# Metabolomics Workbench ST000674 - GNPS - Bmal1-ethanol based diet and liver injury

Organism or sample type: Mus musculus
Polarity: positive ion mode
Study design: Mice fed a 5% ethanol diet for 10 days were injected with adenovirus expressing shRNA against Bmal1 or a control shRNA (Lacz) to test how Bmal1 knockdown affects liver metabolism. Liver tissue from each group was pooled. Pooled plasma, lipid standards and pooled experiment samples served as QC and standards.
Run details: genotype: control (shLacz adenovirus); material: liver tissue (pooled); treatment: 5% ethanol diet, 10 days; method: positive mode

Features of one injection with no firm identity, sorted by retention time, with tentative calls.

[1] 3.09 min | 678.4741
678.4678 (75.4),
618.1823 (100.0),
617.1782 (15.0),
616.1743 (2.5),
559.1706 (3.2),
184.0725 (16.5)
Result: Tentative composition C35H69NO9P+. Some main peaks are unassigned, so the spectrum may be mixed.

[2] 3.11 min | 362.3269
362.3265 (12.6) [C20H44NO4+ precursor],
345.3004 (51.9) [C20H41O4+],
327.2899 (100.0) [C20H39O3+],
271.2630 (6.3) [C17H35O2+],
253.2528 (24.7) [C17H33O+],
123.1174 (2.5),
109.1021 (2.7),
97.1025 (2.1),
95.0874 (4.3),
85.1028 (2.9),
81.0709 (2.4),
71.0883 (4.1),
57.0735 (4.7)
Result: Likely the lipid MG 17:0 (C20H40O4, [M+NH4]+).

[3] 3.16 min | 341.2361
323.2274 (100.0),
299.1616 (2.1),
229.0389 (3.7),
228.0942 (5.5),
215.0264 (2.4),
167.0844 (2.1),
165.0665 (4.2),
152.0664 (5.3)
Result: Reads as calcium adduct ion (CaC18H37O3+).

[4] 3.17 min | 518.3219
518.3221 (100.0) [C24H50NNaO7P+ precursor],
500.3620 (10.3),
459.2472 (45.7) [C21H41NaO7P+],
458.3015 (1.7),
458.2473 (4.6),
398.2583 (5.3),
398.1534 (3.1),
388.3078 (8.8),
387.3044 (2.5) [C22H44O3P+],
339.2919 (2.2) [C21H39O3+],
338.1995 (11.4),
313.2754 (3.3) [C19H37O3+],
311.2710 (4.3),
104.1092 (4.8)
Result: C24H50NNaO7P+; most likely C24H50NO7P as [M+Na]+. No structure assigned.

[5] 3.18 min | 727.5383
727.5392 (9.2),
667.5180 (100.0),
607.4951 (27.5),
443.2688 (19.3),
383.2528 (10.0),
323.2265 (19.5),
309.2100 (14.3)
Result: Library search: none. Tentative formulas, best first: C40H76N2O7P+ (score 0.23, explains 100%). Neutral losses: C2H4O2 to 667.5180.

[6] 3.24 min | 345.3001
345.2999 (35.5) [C20H41O4+ precursor],
328.0820 (19.9),
328.0135 (3.7),
327.2891 (100.0) [C20H39O3+],
271.2650 (5.0) [C17H35O2+],
253.2519 (23.9) [C17H33O+],
181.0143 (3.8),
109.1032 (3.5),
97.1010 (3.2),
95.0863 (5.4) [C7H11+],
85.1036 (3.2),
83.0878 (2.1),
71.0888 (5.5),
57.0732 (4.6)
Result: C20H41O4+; most likely C20H40O4 as [M+H]+. No structure assigned. This scan alone may not settle the call.

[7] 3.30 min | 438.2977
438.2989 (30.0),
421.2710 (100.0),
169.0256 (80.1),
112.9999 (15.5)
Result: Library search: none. Tentative formulas, best first: C21H45NO6P+ (score 0.73, explains 96%). If C21H45NO6P+: main product ions: 421.2710 C21H42O6P+, 169.0256 C4H10O5P+, 112.9999 CH6O4P+. Neutral losses: NH3 to 421.2710.

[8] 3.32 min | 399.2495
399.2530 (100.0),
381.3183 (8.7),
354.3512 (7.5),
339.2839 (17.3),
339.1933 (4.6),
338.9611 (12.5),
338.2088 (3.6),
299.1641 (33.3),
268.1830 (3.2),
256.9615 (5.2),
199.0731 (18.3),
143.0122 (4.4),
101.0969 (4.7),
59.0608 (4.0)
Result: Tentatively Tri(butoxyethyl)phosphate, CCCCOCCOP(=O)(OCCOCCCC)OCCOCCCC or a related isomer (C18H39O7P, [M+H]+).

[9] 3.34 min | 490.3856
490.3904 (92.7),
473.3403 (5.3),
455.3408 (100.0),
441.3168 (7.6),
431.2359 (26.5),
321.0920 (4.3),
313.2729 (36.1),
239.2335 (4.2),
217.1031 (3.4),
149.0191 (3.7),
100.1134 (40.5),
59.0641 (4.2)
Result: C30H52NO4+; most likely C30H51NO4 as [M+H]+. No structure assigned.

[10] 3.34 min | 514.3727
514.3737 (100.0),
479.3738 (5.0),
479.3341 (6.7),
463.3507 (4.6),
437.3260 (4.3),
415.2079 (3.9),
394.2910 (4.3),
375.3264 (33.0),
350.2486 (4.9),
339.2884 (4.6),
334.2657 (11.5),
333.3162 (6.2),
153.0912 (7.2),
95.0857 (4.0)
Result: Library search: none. No formula scored well. Low-mass fragments fit 95.0857 C7H11+.

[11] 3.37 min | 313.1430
313.1476 (32.4) [C19H21O4+ precursor],
239.0713 (2.9),
205.0834 (36.8),
149.0237 (100.0) [C8H5O3+],
121.0326 (5.5),
91.0551 (68.8) [C7H7+],
65.0436 (2.0),
65.0402 (5.0)
Result: [M+H]+ of C19H20O4; probably Benzyl butyl phthalate, CCCCOC(=O)c1ccccc1C(=O)OCc1ccccc1 or a near isomer.
Chance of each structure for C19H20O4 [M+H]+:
- 45% Benzyl butyl phthalate, CCCCOC(=O)c1ccccc1C(=O)OCc1ccccc1
- 55% other

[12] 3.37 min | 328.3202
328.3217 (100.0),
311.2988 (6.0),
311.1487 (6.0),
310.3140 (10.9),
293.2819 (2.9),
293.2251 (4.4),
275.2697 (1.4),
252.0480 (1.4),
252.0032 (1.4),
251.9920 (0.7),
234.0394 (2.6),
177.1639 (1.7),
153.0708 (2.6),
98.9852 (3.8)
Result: The ion is C20H42NO2+.

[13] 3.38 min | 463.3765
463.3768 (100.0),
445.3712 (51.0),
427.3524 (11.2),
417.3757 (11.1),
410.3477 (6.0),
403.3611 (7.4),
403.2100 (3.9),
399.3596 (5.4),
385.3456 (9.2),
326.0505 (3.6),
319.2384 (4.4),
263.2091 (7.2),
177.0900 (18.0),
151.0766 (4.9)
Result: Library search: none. No formula scored well. Neutral losses: CH2O2 + H2O to 399.3596. Low-mass fragments fit 151.0766 C9H11O2+.

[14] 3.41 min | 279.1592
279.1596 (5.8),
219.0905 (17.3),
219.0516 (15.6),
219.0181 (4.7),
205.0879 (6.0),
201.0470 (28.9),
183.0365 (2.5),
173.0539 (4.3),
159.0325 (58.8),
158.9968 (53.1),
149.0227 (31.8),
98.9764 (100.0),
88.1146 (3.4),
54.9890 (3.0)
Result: Reads as calcium adduct ion (CaC10H27N2O4+).

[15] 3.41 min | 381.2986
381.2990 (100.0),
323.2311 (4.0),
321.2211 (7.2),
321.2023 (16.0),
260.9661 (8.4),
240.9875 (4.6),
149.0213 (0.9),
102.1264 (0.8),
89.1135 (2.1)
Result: Tentative composition C21H42NaO4+. Another ion of the same compound would help confirm this.

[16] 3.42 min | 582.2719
582.2780 (14.6) [C29H46NO7P2+ precursor],
565.2493 (100.0) [C29H43O7P2+],
509.1853 (22.9) [C25H35O7P2+],
453.1201 (8.3),
279.1167 (3.2),
223.0508 (6.7),
215.1460 (3.8)
Result: Tentative composition C29H46NO7P2+.

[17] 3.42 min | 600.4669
600.4655 (100.0) [C30H66NO10+ precursor],
583.4252 (7.5),
583.3872 (0.9),
541.3302 (4.7),
541.3033 (1.7),
415.2536 (16.4) [C18H39O10+],
371.2209 (1.8),
327.2030 (0.9) [C14H31O8+],
210.1524 (1.4),
177.1124 (2.2) [C8H17O4+],
177.0903 (7.6) [C11H13O2+],
133.0870 (5.7) [C6H13O3+],
89.0574 (2.8),
84.0830 (0.9)
Result: Tentatively Polidocanol, CCCCCCCCCCCCOCCOCCOCCOCCOCCOCCOCCOCCOCCO or a related isomer (C30H62O10, [M+NH4]+).
Chance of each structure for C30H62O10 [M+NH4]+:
- 64% Polidocanol, CCCCCCCCCCCCOCCOCCOCCOCCOCCOCCOCCOCCOCCO
- 3% CCCCCCCOCCOCCOCCOCCOCCOCCOCCOCCOCCOCCCCC
- 33% other

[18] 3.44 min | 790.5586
790.5569 (100.0) [C42H81NO10P+ precursor],
772.5506 (21.3) [C42H79NO9P+],
754.4907 (1.0),
649.4960 (1.2) [C39H70O5P+],
605.5488 (0.7),
587.4572 (0.6),
313.2737 (0.8),
184.0730 (16.3) [C5H15NO4P+]
Result: Tentative composition C42H81NO10P+.

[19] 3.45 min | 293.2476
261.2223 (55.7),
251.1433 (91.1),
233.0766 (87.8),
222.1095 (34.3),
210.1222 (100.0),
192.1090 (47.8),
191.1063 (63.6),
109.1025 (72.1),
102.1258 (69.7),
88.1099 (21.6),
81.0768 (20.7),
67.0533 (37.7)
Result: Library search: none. No formula scored well. Neutral losses: CH4O to 261.2223. Low-mass fragments fit 109.1025 C8H13+.

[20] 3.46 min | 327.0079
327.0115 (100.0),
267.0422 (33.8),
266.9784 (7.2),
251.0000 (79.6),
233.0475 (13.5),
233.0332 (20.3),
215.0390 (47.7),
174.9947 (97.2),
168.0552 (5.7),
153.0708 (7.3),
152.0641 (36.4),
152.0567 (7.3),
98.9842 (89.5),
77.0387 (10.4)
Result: Tentative composition C9H19Cl3O4P+.

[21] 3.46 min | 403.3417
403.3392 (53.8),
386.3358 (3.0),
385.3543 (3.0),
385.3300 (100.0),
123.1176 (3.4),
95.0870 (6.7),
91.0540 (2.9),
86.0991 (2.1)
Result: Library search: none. Tentative formulas, best first: C23H47O5+ (score 0.82, explains 57%). The first would be C23H46O5 as [M+H]+.

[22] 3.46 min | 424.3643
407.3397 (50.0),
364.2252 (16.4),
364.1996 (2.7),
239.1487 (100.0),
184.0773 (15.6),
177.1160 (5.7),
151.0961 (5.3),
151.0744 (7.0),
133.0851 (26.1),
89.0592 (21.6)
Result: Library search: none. No formula scored well. Neutral losses: NH3 to 407.3397. Low-mass fragments fit 89.0592 C4H9O2+.

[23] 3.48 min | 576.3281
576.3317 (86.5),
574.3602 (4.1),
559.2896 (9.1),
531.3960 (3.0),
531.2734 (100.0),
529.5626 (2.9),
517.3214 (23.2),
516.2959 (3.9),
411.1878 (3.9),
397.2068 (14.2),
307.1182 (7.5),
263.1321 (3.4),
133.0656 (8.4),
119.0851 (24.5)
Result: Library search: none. No formula scored well. Neutral losses: C2H7N to 531.2734. Low-mass fragments fit 119.0851 C9H11+.

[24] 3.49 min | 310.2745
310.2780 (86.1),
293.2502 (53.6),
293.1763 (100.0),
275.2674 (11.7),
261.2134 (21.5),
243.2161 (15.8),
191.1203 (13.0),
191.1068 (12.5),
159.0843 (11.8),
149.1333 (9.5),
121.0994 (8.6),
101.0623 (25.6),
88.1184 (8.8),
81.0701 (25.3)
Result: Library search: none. No formula scored well. Neutral losses: NH3 to 293.2502. Low-mass fragments fit 149.1333 C11H17+, 81.0701 C6H9+.

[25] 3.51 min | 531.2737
531.2748 (100.0) [C33H39O6+ precursor],
513.3737 (4.7),
472.1358 (4.5),
411.1906 (7.7),
411.1792 (2.8) [C24H27O6+],
401.3180 (4.1),
397.2126 (11.0),
307.1170 (9.6) [C16H19O6+],
263.1116 (3.3),
243.1049 (6.4),
235.1470 (5.3) [C18H19+],
135.0809 (5.6) [C9H11O+],
133.0643 (19.6) [C9H9O+],
119.0858 (43.5) [C9H11+]
Result: Tentative composition C33H39O6+. Another ion of the same compound would help confirm this.

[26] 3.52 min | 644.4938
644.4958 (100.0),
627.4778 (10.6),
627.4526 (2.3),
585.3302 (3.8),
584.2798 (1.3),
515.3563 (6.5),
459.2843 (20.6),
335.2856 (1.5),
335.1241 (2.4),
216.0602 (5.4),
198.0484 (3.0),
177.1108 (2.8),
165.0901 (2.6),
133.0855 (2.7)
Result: Tentative composition C32H70NO11+. This spectrum alone may not be enough to confirm it.

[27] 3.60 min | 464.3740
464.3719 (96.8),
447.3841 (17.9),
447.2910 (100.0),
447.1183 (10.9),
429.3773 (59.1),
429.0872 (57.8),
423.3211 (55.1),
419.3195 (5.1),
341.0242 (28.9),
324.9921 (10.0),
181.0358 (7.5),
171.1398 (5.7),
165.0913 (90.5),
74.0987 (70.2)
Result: Reads as siloxane background ion. This scan alone may not settle the call.

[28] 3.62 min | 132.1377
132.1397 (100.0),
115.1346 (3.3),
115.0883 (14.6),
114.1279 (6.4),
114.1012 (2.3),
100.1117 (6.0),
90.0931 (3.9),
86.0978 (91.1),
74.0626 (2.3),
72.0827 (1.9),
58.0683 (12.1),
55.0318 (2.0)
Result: Tentative composition C7H18NO+. This spectrum alone may not be enough to confirm it.

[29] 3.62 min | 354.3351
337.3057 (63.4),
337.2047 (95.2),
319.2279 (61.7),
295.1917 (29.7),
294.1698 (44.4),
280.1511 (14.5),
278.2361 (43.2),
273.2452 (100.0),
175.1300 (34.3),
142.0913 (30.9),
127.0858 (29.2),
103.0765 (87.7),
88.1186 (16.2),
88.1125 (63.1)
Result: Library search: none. No formula scored well. Low-mass fragments fit 103.0765 C5H11O2+, 88.1125 C5H14N+.
